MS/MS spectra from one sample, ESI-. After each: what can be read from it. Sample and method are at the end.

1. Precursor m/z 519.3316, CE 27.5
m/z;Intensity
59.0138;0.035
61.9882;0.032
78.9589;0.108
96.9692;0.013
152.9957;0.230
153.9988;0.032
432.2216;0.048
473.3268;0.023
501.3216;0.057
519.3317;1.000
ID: Neutral losses: H2O to 501.3216. Low-mass fragments fit 59.0138 C2H3O2-. No formula scored well. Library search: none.

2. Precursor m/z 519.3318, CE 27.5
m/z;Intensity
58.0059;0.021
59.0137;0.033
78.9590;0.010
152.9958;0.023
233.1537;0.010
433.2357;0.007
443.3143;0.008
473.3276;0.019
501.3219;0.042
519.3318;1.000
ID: Ion formula probably C30H47O7-. Estimated probability 0.79.
Peak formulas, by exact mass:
m/z 519.3318 C30H47O7- (precursor)
m/z 501.3219 C30H45O6- (H2O lost)
m/z 473.3276 C29H45O5- (CH2O2 lost)
m/z 59.0137 C2H3O2-

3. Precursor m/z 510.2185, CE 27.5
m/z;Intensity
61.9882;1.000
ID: Tentative formulas, best first: C25H38NO6P2- (score 0.53, explains 92%). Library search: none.

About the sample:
Species named by the depositors: Salix chienii
Acquired on: Q Exactive
Title: Reference metabolome of Salix chienii, several tissues, redundant spectra removed
